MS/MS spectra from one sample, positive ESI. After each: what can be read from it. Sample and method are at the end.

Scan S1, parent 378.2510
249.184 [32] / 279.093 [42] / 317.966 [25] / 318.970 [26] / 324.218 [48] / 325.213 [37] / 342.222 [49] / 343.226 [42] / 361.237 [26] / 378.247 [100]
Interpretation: Tentative composition C18H36NO7+. This scan alone may not settle the call. RT = 11.4 min

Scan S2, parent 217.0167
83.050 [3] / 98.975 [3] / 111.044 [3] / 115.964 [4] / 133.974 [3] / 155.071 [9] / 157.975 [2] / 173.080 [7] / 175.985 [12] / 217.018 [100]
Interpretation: Small ions: 83.050 C5H7O+. RT = 10.8 min

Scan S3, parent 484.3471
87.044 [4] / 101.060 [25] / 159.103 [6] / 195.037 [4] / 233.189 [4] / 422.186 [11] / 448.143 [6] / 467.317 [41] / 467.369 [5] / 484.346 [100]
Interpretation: Small ions: 101.060 C5H9O2+, 87.044 C4H7O2+. RT = 9.5 min

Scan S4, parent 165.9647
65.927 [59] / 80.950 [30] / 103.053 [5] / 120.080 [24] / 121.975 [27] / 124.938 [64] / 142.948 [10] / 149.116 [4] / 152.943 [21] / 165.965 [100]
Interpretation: Likely inorganic or metal-containing ion. RT = 9.6 min

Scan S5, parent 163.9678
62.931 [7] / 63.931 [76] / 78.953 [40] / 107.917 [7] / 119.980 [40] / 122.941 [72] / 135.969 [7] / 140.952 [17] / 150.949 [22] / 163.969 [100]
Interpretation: Likely inorganic or metal-containing ion. RT = 11.3 min

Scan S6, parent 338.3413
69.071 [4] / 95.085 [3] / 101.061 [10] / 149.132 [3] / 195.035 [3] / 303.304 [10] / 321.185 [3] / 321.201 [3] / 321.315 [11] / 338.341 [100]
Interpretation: Tentatively the lipid FA 22:1 amide (C22H43NO, [M+H]+). RT = 11.2 min

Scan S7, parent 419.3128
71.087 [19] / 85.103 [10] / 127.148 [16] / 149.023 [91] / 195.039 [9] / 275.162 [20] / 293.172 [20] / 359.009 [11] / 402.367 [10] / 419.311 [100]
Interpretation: Small ions: 127.148 C9H19+. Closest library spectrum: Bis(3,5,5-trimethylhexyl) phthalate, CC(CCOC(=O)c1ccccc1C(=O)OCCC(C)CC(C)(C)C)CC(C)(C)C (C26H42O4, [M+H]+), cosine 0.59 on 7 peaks; too weak to name it. RT = 10.9 min

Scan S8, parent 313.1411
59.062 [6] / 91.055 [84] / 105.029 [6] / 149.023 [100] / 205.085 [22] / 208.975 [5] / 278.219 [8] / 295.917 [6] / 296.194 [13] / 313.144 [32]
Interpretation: Small ions: 91.055 C7H7+. Often a marker: 91.055 (benzyl or tropylium); isomers are possible. Formula candidates: C12H26O7P+ (score 0.23, explains 49%). RT = 10.8 min

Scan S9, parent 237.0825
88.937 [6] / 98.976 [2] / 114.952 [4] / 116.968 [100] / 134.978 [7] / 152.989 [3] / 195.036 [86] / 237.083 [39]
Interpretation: Probably not a sample metabolite as such: calcium adduct ion, CaC8H21O3S+. RT = 9.6 min

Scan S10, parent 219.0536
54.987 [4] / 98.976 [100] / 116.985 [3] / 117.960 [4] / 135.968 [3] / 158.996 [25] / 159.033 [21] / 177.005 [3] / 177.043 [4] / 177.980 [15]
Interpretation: Likely metal adduct ion. RT = 9.7 min

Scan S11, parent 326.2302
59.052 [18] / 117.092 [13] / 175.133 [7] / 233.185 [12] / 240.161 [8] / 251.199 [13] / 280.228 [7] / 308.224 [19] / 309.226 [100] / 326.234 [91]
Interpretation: Tentative composition C18H32NO4+. Possibly formed in the source. RT = 11.1 min

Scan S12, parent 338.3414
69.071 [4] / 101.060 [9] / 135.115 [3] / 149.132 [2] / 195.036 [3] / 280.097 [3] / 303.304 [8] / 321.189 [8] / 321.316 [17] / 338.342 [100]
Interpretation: Ion formula C22H44NO+; adduct and structure open. RT = 10.8 min

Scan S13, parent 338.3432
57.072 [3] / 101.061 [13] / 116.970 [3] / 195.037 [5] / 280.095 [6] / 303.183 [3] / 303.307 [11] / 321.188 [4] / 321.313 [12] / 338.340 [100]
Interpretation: Tentative composition C22H44NO+. This scan alone may not settle the call. RT = 9.7 min

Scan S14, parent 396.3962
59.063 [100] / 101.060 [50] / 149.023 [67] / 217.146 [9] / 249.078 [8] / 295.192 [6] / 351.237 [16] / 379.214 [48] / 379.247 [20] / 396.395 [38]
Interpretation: Small ions: 101.060 C5H9O2+. RT = 9.6 min

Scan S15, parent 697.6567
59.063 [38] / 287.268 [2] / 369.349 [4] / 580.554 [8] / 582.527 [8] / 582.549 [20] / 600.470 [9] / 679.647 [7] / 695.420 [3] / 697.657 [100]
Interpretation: Ion formula C44H86N2NaO2+; adduct and structure open. Another ion of the same compound would help confirm this. RT = 11.2 min

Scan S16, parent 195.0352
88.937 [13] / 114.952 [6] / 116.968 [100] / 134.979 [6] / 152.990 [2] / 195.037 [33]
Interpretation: Likely inorganic or metal-containing ion. RT = 11.1 min

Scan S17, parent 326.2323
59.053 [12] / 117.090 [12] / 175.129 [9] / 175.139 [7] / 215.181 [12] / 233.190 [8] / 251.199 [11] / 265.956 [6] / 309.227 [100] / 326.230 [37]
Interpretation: Tentative composition C18H32NO4+. Possibly formed in the source. RT = 9.7 min

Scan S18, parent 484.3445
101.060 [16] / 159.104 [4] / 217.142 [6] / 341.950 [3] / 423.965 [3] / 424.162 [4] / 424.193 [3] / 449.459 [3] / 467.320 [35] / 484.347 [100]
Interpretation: Precursor loses NH3 to 467.320. Formula candidates: C27H50NO4S+ (score 0.38, explains 45%). RT = 11.3 min

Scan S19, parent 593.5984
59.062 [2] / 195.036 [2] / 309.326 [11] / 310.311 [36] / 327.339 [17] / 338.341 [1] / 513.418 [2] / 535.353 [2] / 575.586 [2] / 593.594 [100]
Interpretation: [M+H]+ of C38H76N2O2; probably CCCCCCCCCCCCCCCCCC(=O)NCCNC(=O)CCCCCCCCCCCCCCCCC or a near isomer. Class: Fatty Acyls. RT = 8.3 min.
Structure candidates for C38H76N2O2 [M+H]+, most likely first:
CCCCCCCCCCCCCCCCCC(=O)NCCNC(=O)CCCCCCCCCCCCCCCCC (74%)
not listed (26%)
Annotated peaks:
309.326 C20H41N2+
310.311 C20H40NO+
575.586 C38H75N2O+
593.594 C38H77N2O2+ (precursor)

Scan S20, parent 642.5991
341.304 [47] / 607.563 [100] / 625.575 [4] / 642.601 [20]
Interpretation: Tentative composition C39H80NO5+. RT = 8.9 min.
Annotated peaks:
341.304 C21H41O3+
607.563 C39H75O4+
642.601 C39H80NO5+ (precursor)

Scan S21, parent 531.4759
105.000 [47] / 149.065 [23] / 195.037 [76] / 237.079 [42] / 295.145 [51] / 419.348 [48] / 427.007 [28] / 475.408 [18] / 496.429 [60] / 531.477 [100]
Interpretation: Tentative composition C35H63O3+. This scan alone may not settle the call. RT = 8.3 min

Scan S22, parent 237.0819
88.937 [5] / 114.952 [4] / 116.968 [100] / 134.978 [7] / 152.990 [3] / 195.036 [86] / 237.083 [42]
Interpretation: Probably not a sample metabolite as such: calcium adduct ion, CaC8H21O3S+. RT = 11.1 min

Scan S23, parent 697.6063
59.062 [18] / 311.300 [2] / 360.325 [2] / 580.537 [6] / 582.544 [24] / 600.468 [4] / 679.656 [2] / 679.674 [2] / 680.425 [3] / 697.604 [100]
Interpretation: Likely inorganic or metal-containing ion. RT = 8.8 min

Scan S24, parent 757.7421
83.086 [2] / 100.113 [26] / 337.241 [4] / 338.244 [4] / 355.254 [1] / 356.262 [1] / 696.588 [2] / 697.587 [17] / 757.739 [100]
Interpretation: Small ions: 100.113 C6H14N+, 83.086 C6H11+. RT = 9.3 min

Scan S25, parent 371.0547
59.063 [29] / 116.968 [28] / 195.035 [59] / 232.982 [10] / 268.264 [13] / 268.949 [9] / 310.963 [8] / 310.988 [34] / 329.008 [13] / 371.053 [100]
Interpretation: Likely metal adduct ion. This scan alone may not settle the call. RT = 9.9 min

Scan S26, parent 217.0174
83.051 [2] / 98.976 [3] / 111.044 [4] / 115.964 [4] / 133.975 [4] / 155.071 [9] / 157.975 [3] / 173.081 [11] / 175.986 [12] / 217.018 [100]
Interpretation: Small ions: 111.044 C6H7O2+. RT = 9.5 min

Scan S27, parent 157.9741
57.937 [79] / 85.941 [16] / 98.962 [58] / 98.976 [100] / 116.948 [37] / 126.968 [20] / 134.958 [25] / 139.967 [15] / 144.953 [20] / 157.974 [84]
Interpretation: Likely inorganic or metal-containing ion. RT = 9.8 min

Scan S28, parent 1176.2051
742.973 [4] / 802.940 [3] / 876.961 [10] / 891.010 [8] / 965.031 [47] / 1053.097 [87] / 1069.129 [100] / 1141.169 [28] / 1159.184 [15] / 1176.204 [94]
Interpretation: Precursor loses NH3 to 1159.184, H2O + NH3 to 1141.169. RT = 8.9 min

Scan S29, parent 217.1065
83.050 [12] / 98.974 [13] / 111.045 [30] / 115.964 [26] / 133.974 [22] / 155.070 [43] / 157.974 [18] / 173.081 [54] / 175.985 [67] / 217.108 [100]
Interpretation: Ion formula C10H17O5+; adduct and structure open. RT = 11.3 min

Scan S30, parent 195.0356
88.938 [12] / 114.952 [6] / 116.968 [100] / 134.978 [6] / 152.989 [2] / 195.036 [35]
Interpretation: Likely inorganic or metal-containing ion. RT = 9.8 min

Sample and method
Organism: Homo sapiens
Study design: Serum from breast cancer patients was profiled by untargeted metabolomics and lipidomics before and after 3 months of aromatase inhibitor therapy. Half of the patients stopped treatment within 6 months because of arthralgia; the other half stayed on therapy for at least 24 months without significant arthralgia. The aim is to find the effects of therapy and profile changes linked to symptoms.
Run details: run type: standard; material: lipid standards; method: positive mode
Data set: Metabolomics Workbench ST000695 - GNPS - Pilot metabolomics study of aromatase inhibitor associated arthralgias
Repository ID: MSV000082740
